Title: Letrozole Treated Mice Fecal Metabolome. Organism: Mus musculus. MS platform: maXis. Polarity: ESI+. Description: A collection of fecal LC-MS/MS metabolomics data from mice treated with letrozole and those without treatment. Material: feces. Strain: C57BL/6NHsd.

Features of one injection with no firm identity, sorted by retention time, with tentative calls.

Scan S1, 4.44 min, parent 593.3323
strong (>30%): 344.1705 [C22H22N3O+] 343.1630
medium (5-30%): 345.1751 593.3318 [C33H45N4O6+ precursor] 468.2479 [C31H34NO3+] 470.2613 469.2531 [C28H37O6+]
weak (<5%): 346.1781 471.2649
Result: C33H45N4O6+; most likely C33H44N4O6 as [M+H]+. No structure assigned.
Ranked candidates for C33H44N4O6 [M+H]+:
- CCC1=C(C)C(Cc2[nH]c(C=C3N=C(CC4NC(=O)C(C)C4CC)C(C)=C3CCC(=O)O)c(CCC(=O)O)c2C)NC1=O (in silico) 16%
- not listed 84%

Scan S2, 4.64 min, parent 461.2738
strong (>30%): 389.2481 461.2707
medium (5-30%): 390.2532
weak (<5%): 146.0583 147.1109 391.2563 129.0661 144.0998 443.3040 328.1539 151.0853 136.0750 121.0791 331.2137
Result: C21H42NaO9+; most likely C21H42O9 as [M+Na]+. No structure assigned. This scan alone may not settle the call.
Ranked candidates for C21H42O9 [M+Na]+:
- CC(O)COC(C)COC(C)COC(C)COC(C)COC(C)COCCC(=O)O 17%
- CC(O)COC(C)COC(C)COC(C)COC(C)COC(C)COC(C)C(=O)O (in silico) 8%
- not listed 75%

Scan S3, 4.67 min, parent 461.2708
strong (>30%): 389.2495 [C20H37O7+] 461.2699 [C21H42NaO9+ precursor]
medium (5-30%): 390.2522
Result: C21H42NaO9+; most likely C21H42O9 as [M+Na]+. No structure assigned.
Ranked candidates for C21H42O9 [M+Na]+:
- CC(O)COC(C)COC(C)COC(C)COC(C)COC(C)COCCC(=O)O 24%
- CC(O)COC(C)COC(C)COC(C)COC(C)COC(C)COC(C)C(=O)O (in silico) 11%
- not listed 65%

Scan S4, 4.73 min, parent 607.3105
strong (>30%): 180.0994 [C10H14NO2+] 303.1677 [C17H23N2O3+]
medium (5-30%): 482.2290 [C31H32NO4+] 357.1778 [C20H25N2O4+] 182.0780 365.1339 [C22H21O5+] 358.1852 293.1291 291.1591 337.1026 [C20H17O5+] 304.1704 301.1447 263.0967 [C8H15N4O6+] 265.1701
Result: Ion formula probably C33H43N4O7+.

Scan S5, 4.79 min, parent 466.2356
strong (>30%): 225.1570 [C12H21N2O2+] 181.1297
medium (5-30%): 124.1077 226.1571 [C16H20N+] 169.1302 279.1693 86.0906 126.1233 273.1622 [C21H21+] 253.1515 [C13H21N2O3+] 182.1358 113.0659 160.0746 [C10H10NO+] 156.0731
Result: C23H36N3O5S+; most likely C23H35N3O5S as [M+H]+. No structure assigned.

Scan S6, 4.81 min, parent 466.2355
strong (>30%): 225.1565 [C12H21N2O2+] 181.1303 [C10H17N2O+] 169.1305 [C9H17N2O+]
medium (5-30%): 86.0914 160.0765 [C7H14NOS+] 112.0699 279.1680 [C15H23N2O3+] 226.1587 142.1192 273.1604 139.0817 447.1621 172.1123 157.0948 [C7H13N2O2+]
Result: C23H36N3O5S+; most likely C23H35N3O5S as [M+H]+. No structure assigned.

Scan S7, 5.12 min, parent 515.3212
strong (>30%): 259.1777 [C16H23N2O+] 146.0927
medium (5-30%): 287.1703 112.1073 447.3077 288.1713 429.2294 113.1109 173.0786 [C8H13O4+] 116.0679 371.2389 [C21H31N4O2+] 171.1150 [C13H15+] 260.1808 512.3778
Result: Ion formula probably C28H43N4O5+.

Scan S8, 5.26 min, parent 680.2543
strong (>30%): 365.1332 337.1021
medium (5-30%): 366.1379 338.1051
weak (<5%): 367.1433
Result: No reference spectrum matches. Tentative formulas, best first: C32H42NO15+ (score 0.27, explains 96%).

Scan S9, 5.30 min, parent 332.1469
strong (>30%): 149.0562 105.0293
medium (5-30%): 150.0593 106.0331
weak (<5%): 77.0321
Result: Ion formula probably C18H22NO5+. This ion alone may not settle the call. Much of the strong signal is not assigned to this ion.

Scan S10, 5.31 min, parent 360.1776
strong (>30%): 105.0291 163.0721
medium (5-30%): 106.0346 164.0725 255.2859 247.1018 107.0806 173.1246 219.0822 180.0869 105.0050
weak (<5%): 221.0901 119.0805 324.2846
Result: Composition C20H26NO5+; not identified further. This scan alone may not settle the call. Much of the strong signal is not assigned to this ion.

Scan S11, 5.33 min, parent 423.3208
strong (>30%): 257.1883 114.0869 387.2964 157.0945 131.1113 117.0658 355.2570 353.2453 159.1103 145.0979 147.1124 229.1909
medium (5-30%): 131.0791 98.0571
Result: Ion formula probably C24H43N2O4+.

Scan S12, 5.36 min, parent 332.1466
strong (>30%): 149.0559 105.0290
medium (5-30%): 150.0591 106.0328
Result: Ion formula probably C18H22NO5+. This ion alone may not settle the call. Much of the strong signal is not assigned to this ion.

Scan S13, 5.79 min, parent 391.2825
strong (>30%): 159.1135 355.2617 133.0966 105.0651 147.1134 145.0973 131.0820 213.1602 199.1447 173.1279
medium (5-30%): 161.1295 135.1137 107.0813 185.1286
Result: Composition C24H39O4+; not identified further. This scan alone may not settle the call. Much of the strong signal is not assigned to this ion.

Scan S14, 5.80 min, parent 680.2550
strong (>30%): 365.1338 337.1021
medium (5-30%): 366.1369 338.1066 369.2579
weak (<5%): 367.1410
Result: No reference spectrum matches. Tentative formulas, best first: C32H42NO15+ (score 0.24, explains 97%).

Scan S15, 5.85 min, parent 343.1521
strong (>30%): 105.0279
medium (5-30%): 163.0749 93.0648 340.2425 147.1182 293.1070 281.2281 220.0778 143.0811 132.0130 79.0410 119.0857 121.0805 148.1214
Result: Composition C20H23O5+; not identified further. Much of the strong signal is not assigned to this ion.

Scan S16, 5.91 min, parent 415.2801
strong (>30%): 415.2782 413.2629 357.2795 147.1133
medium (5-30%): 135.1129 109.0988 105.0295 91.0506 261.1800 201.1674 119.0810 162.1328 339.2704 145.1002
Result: Composition C24H40NaO4+; not identified further.

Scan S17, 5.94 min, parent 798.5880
strong (>30%): 391.2829 [C27H37NO+•] 373.2719
medium (5-30%): 413.2630 [C26H37O4+] 392.2864 355.2622 374.2734 309.2549 [C23H33+] 356.2665
weak (<5%): 408.3091 [C24H42NO4+] 337.2535 605.4000 605.8907 393.2879 310.2593
Result: Ion formula probably C48H80NO8+. This ion alone may not settle the call.

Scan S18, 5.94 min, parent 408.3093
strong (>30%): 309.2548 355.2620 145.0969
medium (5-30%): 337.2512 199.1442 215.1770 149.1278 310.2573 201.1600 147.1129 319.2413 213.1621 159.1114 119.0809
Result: Composition C24H42NO4+; not identified further. This scan alone may not settle the call.

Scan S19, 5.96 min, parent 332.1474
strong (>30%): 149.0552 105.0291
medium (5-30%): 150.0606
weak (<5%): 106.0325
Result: Ion formula probably C18H22NO5+. This ion alone may not settle the call. Much of the strong signal is not assigned to this ion.

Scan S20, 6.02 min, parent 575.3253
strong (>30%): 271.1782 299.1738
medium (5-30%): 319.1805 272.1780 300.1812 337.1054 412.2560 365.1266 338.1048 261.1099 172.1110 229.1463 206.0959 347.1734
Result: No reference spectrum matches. No confident formula. By mass alone: 172.1110 C12H14N+.

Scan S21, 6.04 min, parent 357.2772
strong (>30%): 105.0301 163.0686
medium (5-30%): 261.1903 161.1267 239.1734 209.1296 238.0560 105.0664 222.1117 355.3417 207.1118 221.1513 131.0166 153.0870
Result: Ion formula probably C24H37O2+. This scan alone may not settle the call. Much of the strong signal is not assigned to this ion.

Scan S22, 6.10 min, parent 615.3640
strong (>30%): 355.2611 [C24H35O2+] 208.0563 190.0468 [C10H8NO3+] 162.0512 146.0564
medium (5-30%): 209.0626 319.2378 [C24H31+] 356.2612 355.2245 [C23H31O3+] 227.1776 [C17H23+] 163.0566 245.1624 [C15H21N2O+] 597.2915 213.1607 [C16H21+]
Result: Ion formula probably C34H51N2O8+. Class: Steroids and steroid derivatives.

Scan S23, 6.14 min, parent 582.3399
strong (>30%): 146.0561 192.0627 [C10H10NO3+] 174.0506
medium (5-30%): 355.2638 337.1033 [C20H17O5+] 147.0607 208.0583 [C10H10NO4+] 267.1488 190.0455 437.1922 [C26H29O6+] 205.1229 338.1043 124.1190
weak (<5%): 215.1877
Result: Ion formula probably C34H48NO7+.

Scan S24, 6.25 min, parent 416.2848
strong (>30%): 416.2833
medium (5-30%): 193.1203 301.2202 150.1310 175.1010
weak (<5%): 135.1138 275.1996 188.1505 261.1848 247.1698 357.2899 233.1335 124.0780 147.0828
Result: Ion formula probably C18H42NO9+. This spectrum alone may not be enough to confirm it.

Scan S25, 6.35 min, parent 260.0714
strong (>30%): 216.0441 [C12H10NOS+] 245.0488 [C13H11NO2S+•] 203.0371 [C11H9NOS+•] 230.0257 [C12H8NO2S+]
medium (5-30%): 130.0618 158.0566 175.0408 246.0519 159.0646 217.0503 202.0272 170.0576 [C11H8NO+] 174.0334 200.0693 [C12H10NO2+]
Result: C14H14NO2S+; most likely C14H13NO2S as [M+H]+. No structure assigned.

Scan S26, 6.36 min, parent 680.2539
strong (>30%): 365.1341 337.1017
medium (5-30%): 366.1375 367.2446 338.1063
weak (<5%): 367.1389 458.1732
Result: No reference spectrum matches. Tentative formulas, best first: C32H42NO15+ (score 0.27, explains 96%).

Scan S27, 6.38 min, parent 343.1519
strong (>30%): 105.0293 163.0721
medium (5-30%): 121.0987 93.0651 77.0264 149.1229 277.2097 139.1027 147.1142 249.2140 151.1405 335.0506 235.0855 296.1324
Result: Composition C20H23O5+; not identified further. Much of the strong signal is not assigned to this ion.

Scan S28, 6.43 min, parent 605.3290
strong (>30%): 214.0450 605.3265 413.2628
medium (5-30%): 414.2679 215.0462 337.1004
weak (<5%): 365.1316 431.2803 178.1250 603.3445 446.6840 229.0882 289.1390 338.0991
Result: Ion formula probably C29H51NO10P+. What was isolated is the M+1 isotope of that ion.

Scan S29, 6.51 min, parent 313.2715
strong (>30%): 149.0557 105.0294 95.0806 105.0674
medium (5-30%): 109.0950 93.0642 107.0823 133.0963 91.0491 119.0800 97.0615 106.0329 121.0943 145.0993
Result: Ion formula probably C19H37O3+. Possibly formed in the source. Much of the strong signal is not assigned to this ion.
